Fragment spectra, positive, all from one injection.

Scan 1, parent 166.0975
{83.061   3; 84.043   4; 109.940   5; 121.084   4; 123.088   3; 124.086   100 [C6H10N3+ loss of C2H2O]; 124.110   3; 125.092   9; 148.082   16; 166.098   84 [precursor]}
Best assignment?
Ion C8H12N3O+, likely [M+H]+ of C8H11N3O; structure open. This scan alone may not settle the call. (p = 0.92). Retention time: 557 s.
Chance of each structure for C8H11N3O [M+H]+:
  CC(=O)Nc1cnc(C)nc1C (in silico) (0.07)
  N-(2,5-dimethylpyrimidin-4-yl)acetamide, CC(=O)Nc1nc(C)ncc1C (in silico) (0.06)
  N-(4,6-dimethylpyrimidin-2-yl)acetamide, CC(=O)Nc1nc(C)cc(C)n1 (0.05)
  1-(4,6-dimethyl-1,3,5-triazin-2-yl)propan-2-one, CC(=O)Cc1nc(C)nc(C)n1 (0.05)
  not listed (0.77)

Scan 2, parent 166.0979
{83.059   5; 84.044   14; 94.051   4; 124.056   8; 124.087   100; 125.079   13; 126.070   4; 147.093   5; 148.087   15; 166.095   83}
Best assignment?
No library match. Candidate ion formulas, none certain: C8H12N3O+, score 0.77. If right, neutral C8H11N3O, [M+H]+. If C8H12N3O+: fragments: 148.087 C8H10N3+, 124.087 C6H10N3+, 84.044 C4H6NO+. Mass differences fit H2O to 148.087, C2H2O to 124.087. Retention time: 548 s.

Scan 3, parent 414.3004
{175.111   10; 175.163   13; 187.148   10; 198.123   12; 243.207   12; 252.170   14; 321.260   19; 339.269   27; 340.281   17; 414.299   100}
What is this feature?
Best ion formula, uncertain: C26H40NO3+. Retention time: 571 s.

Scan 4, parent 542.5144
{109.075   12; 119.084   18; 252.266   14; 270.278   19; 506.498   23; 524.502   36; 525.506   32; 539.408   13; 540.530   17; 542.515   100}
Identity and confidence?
Ion formula C33H68NO4+; adduct and structure open. This scan alone may not settle the call. Retention time: 548 s.

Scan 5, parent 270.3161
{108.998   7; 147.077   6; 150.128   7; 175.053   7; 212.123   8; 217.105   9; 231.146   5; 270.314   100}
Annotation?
Best ion formula, uncertain: C18H40N+. Retention time: 562 s.

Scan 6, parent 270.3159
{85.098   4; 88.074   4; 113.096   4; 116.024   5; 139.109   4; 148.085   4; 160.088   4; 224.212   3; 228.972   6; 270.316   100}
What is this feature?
Best ion formula, uncertain: C18H40N+. Retention time: 571 s.

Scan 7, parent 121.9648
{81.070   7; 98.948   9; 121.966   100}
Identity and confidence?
Likely inorganic or metal-containing ion. This scan alone may not settle the call. (p = 0.63). Retention time: 571 s.

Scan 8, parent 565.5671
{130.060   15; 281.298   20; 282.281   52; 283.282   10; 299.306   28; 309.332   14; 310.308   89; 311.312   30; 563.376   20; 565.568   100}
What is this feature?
Best ion formula, uncertain: C36H73N2O2+. Retention time: 546 s.

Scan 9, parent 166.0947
{83.060   8 [C4H7N2+ loss of C4H5NO]; 84.043   3; 84.057   2; 107.059   3; 124.087   68 [C6H10N3+ loss of C2H2O]; 125.073   4; 148.078   5; 149.069   3; 150.064   2; 166.098   100 [precursor]}
Annotation?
Ion C8H12N3O+, likely [M+H]+ of C8H11N3O; structure open. (p = 0.88). Retention time: 560 s.
Chance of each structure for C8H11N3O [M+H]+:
  CC(=O)Nc1ccc(C)c(N)n1 (in silico) (0.08)
  CC(=O)Nc1cc(C)cc(N)n1 (in silico) (0.04)
  CC(=O)Nc1nc(N)ccc1C (in silico) (0.03)
  not listed (0.85)

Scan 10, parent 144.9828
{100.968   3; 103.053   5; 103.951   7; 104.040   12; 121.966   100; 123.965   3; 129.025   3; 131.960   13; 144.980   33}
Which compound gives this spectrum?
Likely inorganic or metal-containing ion. (p = 0.80). Retention time: 555 s.

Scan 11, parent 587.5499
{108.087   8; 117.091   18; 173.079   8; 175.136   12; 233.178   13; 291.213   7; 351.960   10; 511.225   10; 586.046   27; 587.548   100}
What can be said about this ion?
Best ion formula, uncertain: C36H72N2NaO2+. This ion alone may not settle the call. Retention time: 549 s.

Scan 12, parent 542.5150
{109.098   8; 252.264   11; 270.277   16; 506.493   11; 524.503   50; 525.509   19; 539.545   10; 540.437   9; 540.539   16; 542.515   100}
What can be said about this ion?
Ion C33H68NO4+, likely [M+H]+ of C33H67NO4; structure open. Retention time: 552 s.

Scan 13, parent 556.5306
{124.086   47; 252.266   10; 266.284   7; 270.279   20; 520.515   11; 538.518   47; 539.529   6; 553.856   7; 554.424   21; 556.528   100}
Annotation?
Likely the lipid Cer 34:0;O3 (C34H69NO4, [M+H]+). Retention time: 561 s.

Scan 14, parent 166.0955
{83.060   11 [C4H7N2+ loss of C4H5NO]; 84.041   3; 107.061   3; 123.084   4; 124.086   84 [C6H10N3+ loss of C2H2O]; 125.083   3; 126.066   5 [C5H8N3O+ loss of C3H4]; 143.968   2; 163.106   4; 166.097   100 [precursor]}
Identity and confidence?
Ion C8H12N3O+, likely [M+H]+ of C8H11N3O; structure open. (p = 0.86). Retention time: 571 s.
Chance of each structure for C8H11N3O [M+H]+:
  CC(=O)Nc1ccc(C)c(N)n1 (in silico) (0.08)
  CC(=O)Nc1cc(C)cc(N)n1 (in silico) (0.04)
  CC(=O)Nc1nc(N)ccc1C (in silico) (0.03)
  not listed (0.85)

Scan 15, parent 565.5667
{281.296   15 [C18H37N2+]; 282.280   70 [C18H36NO+]; 283.278   19; 299.309   13; 300.309   5; 309.327   15 [C20H41N2+]; 310.311   66 [C20H40NO+]; 311.315   17; 327.337   22 [C20H43N2O+]; 565.567   100 [precursor]}
Annotation?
Likely N-[2-(hexadecanoylamino)ethyl]octadecanamide, CCCCCCCCCCCCCCCCCC(=O)NCCNC(=O)CCCCCCCCCCCCCCC or a close isomer (C36H72N2O2, [M+H]+). (p = 0.72). Retention time: 549 s.
Chance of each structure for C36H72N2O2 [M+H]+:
  N-[2-(hexadecanoylamino)ethyl]octadecanamide, CCCCCCCCCCCCCCCCCC(=O)NCCNC(=O)CCCCCCCCCCCCCCC (0.72)
  not listed (0.28)

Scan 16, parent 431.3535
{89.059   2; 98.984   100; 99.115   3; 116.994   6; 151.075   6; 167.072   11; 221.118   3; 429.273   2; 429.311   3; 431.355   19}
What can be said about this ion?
Best ion formula, uncertain: C28H47O3+. This scan alone may not settle the call. Much of the strong signal is not assigned to this ion. Retention time: 556 s.

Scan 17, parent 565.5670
{281.291   6; 282.279   42 [C18H36NO+]; 283.282   4; 299.302   8; 300.309   6; 309.326   10 [C20H41N2+]; 310.310   46 [C20H40NO+]; 311.312   9; 327.335   12 [C20H43N2O+]; 565.566   100 [precursor]}
Which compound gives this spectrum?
Likely N-[2-(hexadecanoylamino)ethyl]octadecanamide, CCCCCCCCCCCCCCCCCC(=O)NCCNC(=O)CCCCCCCCCCCCCCC or a close isomer (C36H72N2O2, [M+H]+). Class: Fatty Acyls. This scan alone may not settle the call. (p = 0.74). Retention time: 548 s.
Chance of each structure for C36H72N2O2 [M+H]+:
  N-[2-(hexadecanoylamino)ethyl]octadecanamide, CCCCCCCCCCCCCCCCCC(=O)NCCNC(=O)CCCCCCCCCCCCCCC (0.74)
  not listed (0.26)

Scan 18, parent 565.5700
{117.086   23; 175.131   24; 233.172   27; 281.295   17 [C18H37N2+]; 282.280   80 [C18H36NO+]; 310.310   100 [C20H40NO+]; 311.313   19; 562.327   19; 563.351   17; 565.568   81 [precursor]}
Identity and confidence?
Likely N-[2-(hexadecanoylamino)ethyl]octadecanamide, CCCCCCCCCCCCCCCCCC(=O)NCCNC(=O)CCCCCCCCCCCCCCC or a close isomer (C36H72N2O2, [M+H]+). Class: Fatty Acyls. This scan alone may not settle the call. (p = 0.71). Retention time: 545 s.
Chance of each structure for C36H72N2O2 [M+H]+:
  N-[2-(hexadecanoylamino)ethyl]octadecanamide, CCCCCCCCCCCCCCCCCC(=O)NCCNC(=O)CCCCCCCCCCCCCCC (0.71)
  not listed (0.29)

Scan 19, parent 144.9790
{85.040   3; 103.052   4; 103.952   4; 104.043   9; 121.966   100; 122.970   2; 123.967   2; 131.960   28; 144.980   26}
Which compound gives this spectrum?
Likely inorganic or metal-containing ion. (p = 0.80). Retention time: 554 s.

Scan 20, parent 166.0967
{84.046   6; 96.079   3; 107.057   5; 108.079   3; 124.046   3; 124.087   58 [C6H10N3+ loss of C2H2O]; 125.065   4; 125.087   5; 149.078   4; 166.096   100 [precursor]}
Annotation?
Best ion formula, uncertain: C8H12N3O+. This scan alone may not settle the call. (p = 0.73). Retention time: 552 s.

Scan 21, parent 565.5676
{281.294   10 [C18H37N2+]; 282.280   65 [C18H36NO+]; 283.281   10; 299.307   16 [C18H39N2O+]; 300.306   3; 309.324   11 [C20H41N2+]; 310.312   65 [C20H40NO+]; 311.314   13; 327.337   14 [C20H43N2O+]; 565.568   100 [precursor]}
What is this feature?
Likely N-[2-(hexadecanoylamino)ethyl]octadecanamide, CCCCCCCCCCCCCCCCCC(=O)NCCNC(=O)CCCCCCCCCCCCCCC or a close isomer (C36H72N2O2, [M+H]+). (p = 0.72). Retention time: 550 s.
Chance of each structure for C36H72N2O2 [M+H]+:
  N-[2-(hexadecanoylamino)ethyl]octadecanamide, CCCCCCCCCCCCCCCCCC(=O)NCCNC(=O)CCCCCCCCCCCCCCC (0.72)
  not listed (0.28)

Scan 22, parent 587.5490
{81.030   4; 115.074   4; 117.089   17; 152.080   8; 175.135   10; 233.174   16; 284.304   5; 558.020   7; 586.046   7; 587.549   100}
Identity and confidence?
Best ion formula, uncertain: C36H72N2NaO2+. This ion alone may not settle the call. Retention time: 550 s.

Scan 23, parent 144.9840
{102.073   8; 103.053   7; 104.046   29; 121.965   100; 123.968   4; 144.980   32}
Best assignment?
Best ion formula, uncertain: C5H2N2NaS+. This scan alone may not settle the call. Much of the strong signal is not assigned to this ion. Retention time: 547 s.

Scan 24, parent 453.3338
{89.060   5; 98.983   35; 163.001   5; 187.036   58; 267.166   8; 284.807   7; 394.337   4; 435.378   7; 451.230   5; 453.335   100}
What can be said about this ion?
Best ion formula, uncertain: C30H45O3+. This scan alone may not settle the call. Retention time: 555 s.

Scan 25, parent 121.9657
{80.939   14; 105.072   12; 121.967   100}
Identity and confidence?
Likely inorganic or metal-containing ion. This scan alone may not settle the call. (p = 0.69). Retention time: 572 s.

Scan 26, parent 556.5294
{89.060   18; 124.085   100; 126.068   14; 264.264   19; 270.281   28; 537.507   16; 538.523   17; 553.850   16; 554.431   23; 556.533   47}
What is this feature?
Best ion formula, uncertain: C34H70NO4+. Much of the strong signal is not assigned to this ion. Retention time: 558 s.

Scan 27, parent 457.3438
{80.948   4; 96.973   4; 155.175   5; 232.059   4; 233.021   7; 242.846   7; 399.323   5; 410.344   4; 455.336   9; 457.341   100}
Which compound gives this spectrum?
Best ion formula, uncertain: C28H45N2O3+. This scan alone may not settle the call. Retention time: 571 s.

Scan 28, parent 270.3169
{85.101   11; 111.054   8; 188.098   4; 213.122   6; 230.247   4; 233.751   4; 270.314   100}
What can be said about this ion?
Ion formula C18H40N+; adduct and structure open. This scan alone may not settle the call. Retention time: 569 s.

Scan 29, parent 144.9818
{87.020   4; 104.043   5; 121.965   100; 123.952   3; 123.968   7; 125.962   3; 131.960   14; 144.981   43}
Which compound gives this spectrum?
Likely inorganic or metal-containing ion. (p = 0.80). Retention time: 559 s.

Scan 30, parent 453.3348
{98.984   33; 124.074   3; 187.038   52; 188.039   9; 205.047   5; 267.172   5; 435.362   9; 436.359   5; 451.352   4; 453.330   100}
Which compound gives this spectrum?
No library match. Candidate ion formulas, none certain: C23H50O6P+, score 0.18. Retention time: 556 s.

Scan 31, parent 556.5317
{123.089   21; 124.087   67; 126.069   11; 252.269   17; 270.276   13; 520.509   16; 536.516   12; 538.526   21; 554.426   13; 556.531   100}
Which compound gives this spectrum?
Best ion formula, uncertain: C34H70NO4+. Retention time: 559 s.

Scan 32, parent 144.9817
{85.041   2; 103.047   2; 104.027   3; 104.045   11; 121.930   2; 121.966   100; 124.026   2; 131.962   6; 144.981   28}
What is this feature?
Likely inorganic or metal-containing ion. (p = 0.80). Retention time: 559 s.

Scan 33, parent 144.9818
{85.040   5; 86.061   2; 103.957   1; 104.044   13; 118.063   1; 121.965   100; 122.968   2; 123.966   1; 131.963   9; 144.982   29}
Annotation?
Likely inorganic or metal-containing ion. (p = 0.80). Retention time: 557 s.

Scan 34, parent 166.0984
{83.059   4; 84.044   12 [C4H6NO+ loss of C4H6N2]; 92.067   7; 124.087   89 [C6H10N3+ loss of C2H2O]; 125.069   6; 125.088   9; 148.088   15; 149.078   4; 166.097   100 [precursor]}
What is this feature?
Best ion formula, uncertain: C8H12N3O+. This scan alone may not settle the call. (p = 0.62). Retention time: 546 s.
Chance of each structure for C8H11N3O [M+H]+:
  CC(=O)Nc1cnc(C)nc1C (in silico) (0.04)
  N-(2,5-dimethylpyrimidin-4-yl)acetamide, CC(=O)Nc1nc(C)ncc1C (in silico) (0.04)
  N-(4,6-dimethylpyrimidin-2-yl)acetamide, CC(=O)Nc1nc(C)cc(C)n1 (0.03)
  1-(4,6-dimethyl-1,3,5-triazin-2-yl)propan-2-one, CC(=O)Cc1nc(C)nc(C)n1 (0.03)
  not listed (0.86)

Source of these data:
Sample origin: Homo sapiens
Acquired on: maXis
Preparation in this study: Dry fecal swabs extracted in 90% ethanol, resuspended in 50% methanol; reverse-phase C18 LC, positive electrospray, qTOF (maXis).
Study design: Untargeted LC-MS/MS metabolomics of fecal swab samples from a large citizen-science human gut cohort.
Clinical group: unhealthy (not otherwise specified)
Material: feces
Extract: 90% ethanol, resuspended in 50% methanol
Dataset: AmericanGut3K dataset
MassIVE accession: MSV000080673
